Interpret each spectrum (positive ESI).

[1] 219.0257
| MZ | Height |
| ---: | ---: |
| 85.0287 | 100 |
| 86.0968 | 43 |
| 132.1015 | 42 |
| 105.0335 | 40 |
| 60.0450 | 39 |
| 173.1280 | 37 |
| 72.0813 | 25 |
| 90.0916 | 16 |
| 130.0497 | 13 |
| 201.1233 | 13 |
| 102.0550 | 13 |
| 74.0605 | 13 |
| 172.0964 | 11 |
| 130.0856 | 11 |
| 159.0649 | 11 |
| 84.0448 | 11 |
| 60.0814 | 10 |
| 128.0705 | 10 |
By mass alone: 85.0287 C4H5O2+, 60.0450 C2H6NO+. Often a marker: 85.0287 (the acylcarnitine marker); isomers are possible. Elutes at 1.6 min.

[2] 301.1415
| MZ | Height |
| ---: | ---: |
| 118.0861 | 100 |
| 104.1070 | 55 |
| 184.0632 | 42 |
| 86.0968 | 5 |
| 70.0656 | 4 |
By mass alone: 118.0861 C5H12NO2+, 104.1070 C5H14NO+. Often a marker: 104.1070 (choline); isomers are possible. Elutes at 1.6 min.

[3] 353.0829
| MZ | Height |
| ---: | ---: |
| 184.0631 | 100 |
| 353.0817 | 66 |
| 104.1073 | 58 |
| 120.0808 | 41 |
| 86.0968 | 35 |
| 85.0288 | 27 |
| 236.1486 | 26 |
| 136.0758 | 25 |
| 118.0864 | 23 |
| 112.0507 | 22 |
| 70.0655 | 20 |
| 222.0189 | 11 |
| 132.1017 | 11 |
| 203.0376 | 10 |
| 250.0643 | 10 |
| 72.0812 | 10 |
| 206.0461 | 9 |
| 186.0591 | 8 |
By mass alone: 136.0758 C8H10NO+, 132.1017 C6H14NO2+, 120.0808 C8H10N+, 118.0864 C5H12NO2+, 112.0507 C4H6N3O+, 104.1073 C5H14NO+, 86.0968 C5H12N+, 85.0288 C4H5O2+, 72.0812 C4H10N+, 70.0655 C4H8N+. Often a marker: 136.0758 (tyrosine immonium), 120.0808 (phenylalanine immonium), 104.1073 (choline); isomers are possible. Elutes at 1.6 min.

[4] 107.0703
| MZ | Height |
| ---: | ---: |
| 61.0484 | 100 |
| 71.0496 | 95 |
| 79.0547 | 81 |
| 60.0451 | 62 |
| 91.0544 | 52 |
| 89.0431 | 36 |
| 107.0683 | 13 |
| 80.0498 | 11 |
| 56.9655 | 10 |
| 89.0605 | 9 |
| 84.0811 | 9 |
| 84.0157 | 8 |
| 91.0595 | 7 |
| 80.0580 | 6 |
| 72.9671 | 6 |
Ion C4H11O3+, likely [M+H]+ of C4H10O3; structure open. Some main peaks are unassigned, so the spectrum may be mixed. Elutes at 1.7 min.

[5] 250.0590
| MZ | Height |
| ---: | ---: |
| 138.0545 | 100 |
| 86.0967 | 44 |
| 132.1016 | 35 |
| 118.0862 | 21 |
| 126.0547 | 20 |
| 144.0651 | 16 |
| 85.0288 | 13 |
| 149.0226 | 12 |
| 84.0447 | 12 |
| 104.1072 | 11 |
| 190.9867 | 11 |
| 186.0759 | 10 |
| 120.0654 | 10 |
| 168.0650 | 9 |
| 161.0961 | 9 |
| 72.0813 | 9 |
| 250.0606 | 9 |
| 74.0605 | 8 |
Precursor loses C3H9N to 190.9867. By mass alone: 144.0651 C6H10NO3+, 126.0547 C6H8NO2+, 120.0654 C4H10NO3+, 118.0862 C5H12NO2+, 86.0967 C5H12N+, 85.0288 C4H5O2+, 84.0447 C4H6NO+, 74.0605 C3H8NO+, 72.0813 C4H10N+. Often a marker: 86.0967 (leucine or isoleucine immonium); isomers are possible. Elutes at 1.7 min.

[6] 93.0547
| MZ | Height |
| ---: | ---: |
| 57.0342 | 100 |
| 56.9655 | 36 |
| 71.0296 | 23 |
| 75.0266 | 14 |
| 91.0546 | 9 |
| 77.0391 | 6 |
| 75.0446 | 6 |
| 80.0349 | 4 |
Tentatively Glycerol, OCC(O)CO (C3H8O3, [M+H]+). Class: Organooxygen compounds. This scan alone may not settle the call. (p = 0.62). Elutes at 1.7 min.
Peaks:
75.0446 C3H7O2+ (loss of H2O)
57.0342 C3H5O+ (loss of 2 H2O)
Chance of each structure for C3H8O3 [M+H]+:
Glycerol, OCC(O)CO: 0.62
propane-1,1,2-triol, CC(O)C(O)O: 0.07
propane-1,2,2-triol, CC(O)(O)CO: 0.03
something else: 0.28

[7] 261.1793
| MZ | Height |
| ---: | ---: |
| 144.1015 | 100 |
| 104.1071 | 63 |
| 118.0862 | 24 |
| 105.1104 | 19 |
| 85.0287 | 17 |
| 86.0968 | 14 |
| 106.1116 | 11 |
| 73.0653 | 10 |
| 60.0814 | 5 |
Best ion formula, uncertain: C12H25N2O4+. (p = 0.51). Elutes at 1.7 min.
Peaks:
144.1015 C7H14NO2+
118.0862 C5H12NO2+
104.1071 C5H14NO+
86.0968 C5H12N+
85.0287 C4H5O2+
73.0653 C4H9O+
60.0814 C3H10N+

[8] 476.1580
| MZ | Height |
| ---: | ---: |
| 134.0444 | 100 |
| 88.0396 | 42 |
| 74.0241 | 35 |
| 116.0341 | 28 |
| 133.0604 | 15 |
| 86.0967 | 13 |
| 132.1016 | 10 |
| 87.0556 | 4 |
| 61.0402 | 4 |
By mass alone: 132.1016 C6H14NO2+, 116.0341 C4H6NO3+, 88.0396 C3H6NO2+, 86.0967 C5H12N+, 74.0241 C2H4NO2+. Formula candidates: C29H22N3O4+ (88% of fragment height). Elutes at 1.7 min.

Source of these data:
The study covers: Bacteria, Fungi
Mass spectrometer: Q Exactive Plus
Preparation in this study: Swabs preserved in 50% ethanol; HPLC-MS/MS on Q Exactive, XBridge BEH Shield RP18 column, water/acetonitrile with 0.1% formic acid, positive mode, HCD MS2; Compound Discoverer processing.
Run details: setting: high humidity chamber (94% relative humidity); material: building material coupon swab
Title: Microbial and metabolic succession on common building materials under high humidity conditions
